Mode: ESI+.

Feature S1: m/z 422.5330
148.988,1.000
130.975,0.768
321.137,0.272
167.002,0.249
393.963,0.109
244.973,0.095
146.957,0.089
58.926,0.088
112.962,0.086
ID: Reads as inorganic or metal-containing ion. This scan alone may not settle the call. Confidence 0.78. Eluted at 5.3 min.

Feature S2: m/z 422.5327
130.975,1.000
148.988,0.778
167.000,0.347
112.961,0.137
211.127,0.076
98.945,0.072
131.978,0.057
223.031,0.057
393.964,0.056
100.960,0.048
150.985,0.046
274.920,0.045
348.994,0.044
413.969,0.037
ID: Reads as inorganic or metal-containing ion. Confidence 0.80. Eluted at 4.6 min.

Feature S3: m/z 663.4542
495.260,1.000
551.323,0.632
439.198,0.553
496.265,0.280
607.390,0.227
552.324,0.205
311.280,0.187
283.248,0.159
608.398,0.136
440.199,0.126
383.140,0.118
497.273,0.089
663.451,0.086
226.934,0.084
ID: Composition C42H64O4P+; not identified further. This scan alone may not settle the call. Much of the strong signal is not assigned to this ion. Eluted at 8.4 min.

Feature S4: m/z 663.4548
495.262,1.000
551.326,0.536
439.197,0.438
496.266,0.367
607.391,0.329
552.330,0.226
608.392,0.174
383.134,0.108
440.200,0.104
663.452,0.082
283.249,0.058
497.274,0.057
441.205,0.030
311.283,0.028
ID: Composition C42H64O4P+; not identified further. This scan alone may not settle the call. Eluted at 7.1 min.

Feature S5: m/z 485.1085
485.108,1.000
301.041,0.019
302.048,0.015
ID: Reads as siloxane background ion. This scan alone may not settle the call. Confidence 0.93. Eluted at 5.8 min.

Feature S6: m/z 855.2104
855.211,1.000 precursor
355.061,0.199
356.060,0.157
357.060,0.130 C18H13O8+
299.051,0.072
359.021,0.068 C11H12NaO12+
371.094,0.065 C14H20NaO10+
284.996,0.057
373.089,0.050 C17H18NaO8+
300.050,0.049
361.021,0.046
358.056,0.044
223.046,0.043
360.018,0.041
ID: Ion formula probably C42H40NaO18+. This scan alone may not settle the call. Confidence 0.82. Eluted at 7.5 min.

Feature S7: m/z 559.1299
559.130,1.000 precursor
357.059,0.024 C22H13O3S+
301.050,0.017
299.052,0.016 C20H11OS+
286.992,0.015
223.045,0.014 C14H9NS+•
225.035,0.012
356.062,0.011 C18H15ClN3OS+
227.022,0.011
300.049,0.008
283.037,0.007
285.999,0.006 C11H6ClN3NaO3+
355.061,0.006
226.028,0.006
ID: Ion formula probably C26H25ClN6NaO3S+. This scan alone may not settle the call. Confidence 0.69. Eluted at 6.2 min.
Candidates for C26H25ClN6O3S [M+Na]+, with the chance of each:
N#CCCN(C1CCCC1)S(=O)(=O)c1ccc(Nc2ncc3c(n2)-c2ccc(Cl)cc2NC(=O)C3)cc1: 0.08
[C-]#[N+]CCN(C1CCCC1)S(=O)(=O)c1ccc(Nc2ncc3c(n2)-c2ccc(Cl)cc2NC(=O)C3)cc1: 0.03
none of these: 0.89

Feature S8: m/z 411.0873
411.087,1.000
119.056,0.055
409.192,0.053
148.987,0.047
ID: Reads as inorganic or metal-containing ion. This scan alone may not settle the call. Confidence 0.78. Eluted at 5.3 min.

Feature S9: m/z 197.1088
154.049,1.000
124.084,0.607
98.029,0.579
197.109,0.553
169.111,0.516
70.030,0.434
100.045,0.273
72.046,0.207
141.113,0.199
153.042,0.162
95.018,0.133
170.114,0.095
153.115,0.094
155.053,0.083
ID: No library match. Formula: undetermined. Eluted at 4.6 min.

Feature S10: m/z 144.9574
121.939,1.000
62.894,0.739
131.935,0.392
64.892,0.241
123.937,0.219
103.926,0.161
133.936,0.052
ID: Reads as inorganic or metal-containing ion. Confidence 0.80. Eluted at 9.2 min.

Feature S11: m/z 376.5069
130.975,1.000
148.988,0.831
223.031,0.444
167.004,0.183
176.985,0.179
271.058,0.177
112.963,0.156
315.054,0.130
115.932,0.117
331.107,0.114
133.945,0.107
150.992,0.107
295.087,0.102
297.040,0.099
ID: Reads as inorganic or metal-containing ion. This scan alone may not settle the call. Confidence 0.78. Eluted at 9.6 min.

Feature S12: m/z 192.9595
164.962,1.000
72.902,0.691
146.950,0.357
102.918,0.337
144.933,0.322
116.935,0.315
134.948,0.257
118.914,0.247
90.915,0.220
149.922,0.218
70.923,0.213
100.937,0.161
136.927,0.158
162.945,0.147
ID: Reads as inorganic or metal-containing ion. Confidence 0.80. Eluted at 9.4 min.

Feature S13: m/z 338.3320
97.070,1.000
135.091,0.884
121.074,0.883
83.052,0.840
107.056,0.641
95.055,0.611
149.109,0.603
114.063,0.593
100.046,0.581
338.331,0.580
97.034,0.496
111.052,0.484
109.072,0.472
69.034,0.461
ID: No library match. Formula: undetermined. By mass alone: 135.091 C8H11N2+. Eluted at 6.8 min.

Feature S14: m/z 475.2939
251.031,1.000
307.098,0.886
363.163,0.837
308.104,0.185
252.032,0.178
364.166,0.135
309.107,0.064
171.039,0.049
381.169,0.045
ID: Ion formula probably C26H35N8O+. This ion alone may not settle the call. Much of the strong signal is not assigned to this ion. Eluted at 5.7 min.

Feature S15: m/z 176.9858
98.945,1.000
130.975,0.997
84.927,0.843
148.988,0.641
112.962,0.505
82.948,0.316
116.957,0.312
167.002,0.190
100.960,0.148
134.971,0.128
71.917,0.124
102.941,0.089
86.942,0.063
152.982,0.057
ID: Reads as inorganic or metal-containing ion. Confidence 0.80. Eluted at 9.5 min.

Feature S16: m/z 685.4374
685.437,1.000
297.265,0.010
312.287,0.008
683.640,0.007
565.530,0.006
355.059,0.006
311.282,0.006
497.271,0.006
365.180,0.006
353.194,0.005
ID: Ion formula probably C37H67O7P2+. This scan alone may not settle the call. Eluted at 7.1 min.

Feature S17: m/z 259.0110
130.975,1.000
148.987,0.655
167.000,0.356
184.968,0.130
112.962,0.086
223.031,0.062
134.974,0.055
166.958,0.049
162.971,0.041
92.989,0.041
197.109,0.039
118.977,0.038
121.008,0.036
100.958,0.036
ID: Reads as inorganic or metal-containing ion. This scan alone may not settle the call. Confidence 0.78. Eluted at 9.9 min.

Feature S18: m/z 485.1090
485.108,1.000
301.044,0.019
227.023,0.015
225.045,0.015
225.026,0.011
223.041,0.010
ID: Reads as siloxane background ion. This scan alone may not settle the call. Confidence 0.93. Eluted at 5.8 min.

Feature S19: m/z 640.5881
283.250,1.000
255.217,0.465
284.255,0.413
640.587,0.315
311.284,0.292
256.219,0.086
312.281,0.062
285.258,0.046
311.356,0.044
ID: Ion formula probably C39H78NO5+. Eluted at 6.7 min.

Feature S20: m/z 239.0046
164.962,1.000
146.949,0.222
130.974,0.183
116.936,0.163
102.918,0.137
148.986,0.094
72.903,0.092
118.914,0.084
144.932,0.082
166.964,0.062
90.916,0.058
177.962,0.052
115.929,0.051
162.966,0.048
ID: Reads as inorganic or metal-containing ion. Confidence 0.80. Eluted at 9.9 min.

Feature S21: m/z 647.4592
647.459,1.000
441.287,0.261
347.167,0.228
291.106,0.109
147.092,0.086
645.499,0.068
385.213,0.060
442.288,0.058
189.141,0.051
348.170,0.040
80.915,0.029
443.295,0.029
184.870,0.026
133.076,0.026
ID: Composition C42H64O3P+; not identified further. This scan alone may not settle the call. Eluted at 7.6 min.

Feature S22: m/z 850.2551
355.061,1.000
356.061,0.370 C14H14NO10+
299.050,0.352
359.020,0.349
371.093,0.345 C23H15O5+
429.082,0.244 C21H17O10+
357.060,0.215 C18H13O8+
223.046,0.207
284.997,0.202 C6H7NO12+•
372.094,0.118
300.049,0.104 C15H10NO6+
445.113,0.101 C22H21O10+
281.038,0.100
430.083,0.098
ID: Ion formula probably C42H44NO18+. This ion alone may not settle the call. Confidence 0.78. Eluted at 7.7 min.

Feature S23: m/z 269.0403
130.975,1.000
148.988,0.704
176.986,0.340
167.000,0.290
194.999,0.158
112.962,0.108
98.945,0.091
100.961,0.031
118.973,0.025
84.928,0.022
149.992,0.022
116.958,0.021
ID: Reads as inorganic or metal-containing ion. Confidence 0.80. Eluted at 9.5 min.

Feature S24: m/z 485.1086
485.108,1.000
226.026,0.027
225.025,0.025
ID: Reads as siloxane background ion. This scan alone may not settle the call. Confidence 0.93. Eluted at 5.8 min.

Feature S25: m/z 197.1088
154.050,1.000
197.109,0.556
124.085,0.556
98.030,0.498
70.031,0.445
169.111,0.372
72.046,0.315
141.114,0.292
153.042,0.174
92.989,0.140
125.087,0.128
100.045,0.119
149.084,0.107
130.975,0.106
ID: Reads as inorganic or metal-containing ion. This scan alone may not settle the call. Confidence 0.69. Eluted at 9.8 min.

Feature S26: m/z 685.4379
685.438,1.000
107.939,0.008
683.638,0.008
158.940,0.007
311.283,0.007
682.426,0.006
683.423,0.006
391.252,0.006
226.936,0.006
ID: Composition C42H63NaO4P+; not identified further. This ion alone may not settle the call. Eluted at 8.3 min.

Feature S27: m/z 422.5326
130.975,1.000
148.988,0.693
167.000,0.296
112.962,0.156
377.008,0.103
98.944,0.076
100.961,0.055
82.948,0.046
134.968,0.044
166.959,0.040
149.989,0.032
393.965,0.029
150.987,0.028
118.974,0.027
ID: Reads as inorganic or metal-containing ion. Confidence 0.80. Eluted at 9.7 min.

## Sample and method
Mass spectrometer: impact HD
Study design: Bacterial and fungal isolates from healthy human skin were grown in TSB and their culture extracts profiled by LC-MS/MS. The dataset is a metabolomic resource of individual isolates, with internal QC runs and no designed comparison groups.
Run type: pooled QC
Study: Human Skin Microbiome Isolates
Repository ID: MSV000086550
